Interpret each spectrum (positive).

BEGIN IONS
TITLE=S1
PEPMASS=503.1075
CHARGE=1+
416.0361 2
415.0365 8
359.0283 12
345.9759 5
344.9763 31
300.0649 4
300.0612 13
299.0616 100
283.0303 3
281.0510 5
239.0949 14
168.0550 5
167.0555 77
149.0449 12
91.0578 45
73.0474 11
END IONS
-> Reads as siloxane background ion. RT 6 s.

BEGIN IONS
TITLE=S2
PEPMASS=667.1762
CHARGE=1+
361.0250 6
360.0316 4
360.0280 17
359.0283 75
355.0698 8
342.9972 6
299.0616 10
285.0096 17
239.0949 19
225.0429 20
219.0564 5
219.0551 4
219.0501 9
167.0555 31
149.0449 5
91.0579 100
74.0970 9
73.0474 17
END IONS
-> Reads as siloxane background ion. RT 9 s.

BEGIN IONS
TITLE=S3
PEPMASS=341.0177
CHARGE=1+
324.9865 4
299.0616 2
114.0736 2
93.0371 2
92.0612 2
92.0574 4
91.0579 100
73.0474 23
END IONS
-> Ranked ion formulas (unconfirmed): C14H14ClN2O2S2+ 0.20. RT 9 s.

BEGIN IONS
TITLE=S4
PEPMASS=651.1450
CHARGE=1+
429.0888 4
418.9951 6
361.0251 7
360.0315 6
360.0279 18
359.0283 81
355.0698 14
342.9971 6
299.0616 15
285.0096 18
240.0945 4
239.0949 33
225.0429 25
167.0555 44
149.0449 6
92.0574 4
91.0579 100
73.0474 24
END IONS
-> Reads as siloxane background ion. RT 11 s.

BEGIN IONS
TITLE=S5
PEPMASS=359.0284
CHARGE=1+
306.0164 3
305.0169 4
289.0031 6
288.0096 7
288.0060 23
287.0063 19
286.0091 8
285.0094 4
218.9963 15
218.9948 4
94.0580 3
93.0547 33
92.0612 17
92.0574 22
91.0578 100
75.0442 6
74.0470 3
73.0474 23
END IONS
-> Not annotated. RT 12 s.

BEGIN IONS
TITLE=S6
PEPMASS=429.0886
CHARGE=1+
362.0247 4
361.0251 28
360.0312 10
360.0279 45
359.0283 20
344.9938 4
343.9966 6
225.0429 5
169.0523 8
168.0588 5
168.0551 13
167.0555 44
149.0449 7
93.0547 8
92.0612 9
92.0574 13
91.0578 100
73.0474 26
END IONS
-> Reads as siloxane background ion. A better scan would help confirm this. RT 14 s.

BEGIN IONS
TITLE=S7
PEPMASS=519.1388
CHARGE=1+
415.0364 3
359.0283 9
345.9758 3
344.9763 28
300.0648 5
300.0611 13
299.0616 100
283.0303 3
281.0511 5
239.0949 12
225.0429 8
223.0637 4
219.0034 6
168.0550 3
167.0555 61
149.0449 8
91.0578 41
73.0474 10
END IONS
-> Reads as siloxane background ion. RT 15 s.

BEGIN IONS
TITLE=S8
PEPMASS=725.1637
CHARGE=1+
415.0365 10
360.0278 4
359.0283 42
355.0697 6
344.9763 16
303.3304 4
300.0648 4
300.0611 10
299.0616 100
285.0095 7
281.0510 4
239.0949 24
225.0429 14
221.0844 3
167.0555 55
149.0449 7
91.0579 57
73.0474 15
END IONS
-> Reads as siloxane background ion. RT 16 s.

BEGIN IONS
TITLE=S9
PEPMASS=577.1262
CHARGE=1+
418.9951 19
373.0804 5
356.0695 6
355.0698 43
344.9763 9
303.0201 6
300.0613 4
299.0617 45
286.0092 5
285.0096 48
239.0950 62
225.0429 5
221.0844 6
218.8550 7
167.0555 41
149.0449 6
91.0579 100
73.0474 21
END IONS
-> Reads as siloxane background ion. RT 19 s.

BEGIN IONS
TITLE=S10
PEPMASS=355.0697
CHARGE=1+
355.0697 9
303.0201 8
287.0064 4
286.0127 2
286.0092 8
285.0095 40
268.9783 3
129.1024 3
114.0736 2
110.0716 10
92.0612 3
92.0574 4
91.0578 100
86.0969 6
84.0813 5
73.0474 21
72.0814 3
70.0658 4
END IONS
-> Reads as siloxane background ion. RT 20 s.

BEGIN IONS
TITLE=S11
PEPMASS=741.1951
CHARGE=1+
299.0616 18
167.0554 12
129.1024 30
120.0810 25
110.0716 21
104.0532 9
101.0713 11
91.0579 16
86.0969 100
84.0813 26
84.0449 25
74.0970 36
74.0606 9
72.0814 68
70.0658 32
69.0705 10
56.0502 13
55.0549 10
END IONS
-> Reads as siloxane background ion. A better scan would help confirm this. RT 21 s.

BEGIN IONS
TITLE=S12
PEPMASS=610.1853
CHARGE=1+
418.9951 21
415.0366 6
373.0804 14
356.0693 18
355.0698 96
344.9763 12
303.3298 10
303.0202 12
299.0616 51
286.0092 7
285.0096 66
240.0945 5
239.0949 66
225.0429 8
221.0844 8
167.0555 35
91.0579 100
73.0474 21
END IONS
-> Reads as siloxane background ion. RT 27 s.

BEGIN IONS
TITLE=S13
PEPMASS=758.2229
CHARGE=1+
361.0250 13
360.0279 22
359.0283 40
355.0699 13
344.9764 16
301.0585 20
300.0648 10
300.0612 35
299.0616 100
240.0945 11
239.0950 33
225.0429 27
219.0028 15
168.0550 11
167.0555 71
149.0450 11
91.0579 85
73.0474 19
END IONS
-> Reads as siloxane background ion. RT 32 s.

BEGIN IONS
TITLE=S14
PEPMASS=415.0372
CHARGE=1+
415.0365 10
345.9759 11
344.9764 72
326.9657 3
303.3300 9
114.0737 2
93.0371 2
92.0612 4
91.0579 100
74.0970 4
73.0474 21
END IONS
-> Ranked ion formulas (unconfirmed): C14H15N4O7S2+ 0.09. RT 33 s.

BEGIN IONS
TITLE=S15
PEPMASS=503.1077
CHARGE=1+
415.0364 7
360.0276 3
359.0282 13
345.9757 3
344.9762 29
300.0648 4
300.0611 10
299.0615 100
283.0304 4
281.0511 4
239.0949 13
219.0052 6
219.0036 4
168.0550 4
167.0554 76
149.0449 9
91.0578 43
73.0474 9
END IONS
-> Reads as siloxane background ion. RT 40 s.

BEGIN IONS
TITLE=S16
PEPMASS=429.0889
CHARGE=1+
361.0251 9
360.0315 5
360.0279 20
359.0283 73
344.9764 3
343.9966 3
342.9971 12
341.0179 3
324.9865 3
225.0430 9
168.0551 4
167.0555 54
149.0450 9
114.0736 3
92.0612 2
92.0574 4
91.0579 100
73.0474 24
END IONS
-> Reads as siloxane background ion. RT 44 s.

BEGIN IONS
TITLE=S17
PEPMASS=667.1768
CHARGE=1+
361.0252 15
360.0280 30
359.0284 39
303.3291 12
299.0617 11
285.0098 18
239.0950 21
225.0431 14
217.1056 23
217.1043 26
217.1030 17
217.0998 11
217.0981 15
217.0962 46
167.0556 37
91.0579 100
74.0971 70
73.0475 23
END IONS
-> No confident match or formula. RT 53 s.

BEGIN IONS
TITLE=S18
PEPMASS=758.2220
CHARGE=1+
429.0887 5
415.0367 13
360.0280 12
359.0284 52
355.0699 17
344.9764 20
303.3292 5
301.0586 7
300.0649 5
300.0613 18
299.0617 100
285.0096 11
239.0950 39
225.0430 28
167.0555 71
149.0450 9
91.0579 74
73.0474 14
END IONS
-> Reads as siloxane background ion. RT 62 s.

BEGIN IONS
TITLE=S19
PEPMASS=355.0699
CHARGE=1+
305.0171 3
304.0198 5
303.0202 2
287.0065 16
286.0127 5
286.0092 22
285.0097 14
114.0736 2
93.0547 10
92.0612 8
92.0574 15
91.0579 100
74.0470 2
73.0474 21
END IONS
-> Reads as siloxane background ion. A better scan would help confirm this. RT 64 s.

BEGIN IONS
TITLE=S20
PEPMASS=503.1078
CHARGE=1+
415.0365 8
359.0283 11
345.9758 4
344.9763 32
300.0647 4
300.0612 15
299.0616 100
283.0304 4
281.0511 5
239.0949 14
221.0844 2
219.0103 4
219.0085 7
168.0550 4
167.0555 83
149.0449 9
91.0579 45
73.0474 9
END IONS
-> Reads as siloxane background ion. RT 73 s.

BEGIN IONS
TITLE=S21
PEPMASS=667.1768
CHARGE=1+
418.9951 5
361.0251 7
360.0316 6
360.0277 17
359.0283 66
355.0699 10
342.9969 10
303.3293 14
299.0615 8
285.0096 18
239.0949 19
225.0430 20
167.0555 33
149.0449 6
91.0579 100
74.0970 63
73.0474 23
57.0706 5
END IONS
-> Reads as siloxane background ion. RT 75 s.

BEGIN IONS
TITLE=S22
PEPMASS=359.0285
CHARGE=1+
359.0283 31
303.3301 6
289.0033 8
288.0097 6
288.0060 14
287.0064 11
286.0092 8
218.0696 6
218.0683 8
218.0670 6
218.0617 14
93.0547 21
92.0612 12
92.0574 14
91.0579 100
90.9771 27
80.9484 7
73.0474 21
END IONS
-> Ranked ion formulas (unconfirmed): C14H16ClN2O3S2+ 0.10. RT 77 s.

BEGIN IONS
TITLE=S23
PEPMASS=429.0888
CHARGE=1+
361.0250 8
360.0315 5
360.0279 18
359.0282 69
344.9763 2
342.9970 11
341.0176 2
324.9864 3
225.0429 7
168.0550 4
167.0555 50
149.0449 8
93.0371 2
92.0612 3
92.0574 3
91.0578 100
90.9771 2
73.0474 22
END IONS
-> Reads as siloxane background ion. RT 78 s.

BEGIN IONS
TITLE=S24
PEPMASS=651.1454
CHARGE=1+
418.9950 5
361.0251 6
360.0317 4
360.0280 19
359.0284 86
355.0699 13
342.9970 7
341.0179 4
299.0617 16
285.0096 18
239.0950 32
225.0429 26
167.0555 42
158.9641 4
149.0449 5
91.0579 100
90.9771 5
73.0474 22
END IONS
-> Reads as siloxane background ion. RT 80 s.

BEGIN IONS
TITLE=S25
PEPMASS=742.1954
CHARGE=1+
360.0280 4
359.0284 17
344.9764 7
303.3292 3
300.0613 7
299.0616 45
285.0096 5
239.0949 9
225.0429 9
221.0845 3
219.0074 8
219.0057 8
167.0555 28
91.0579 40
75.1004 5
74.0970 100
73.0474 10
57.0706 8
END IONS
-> Not annotated. RT 86 s.

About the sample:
Mass spectrometer: Q Exactive HF
Run type: blank
Project: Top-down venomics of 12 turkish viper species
Tags: Venom, Top-down proteomics, Top-down venomics
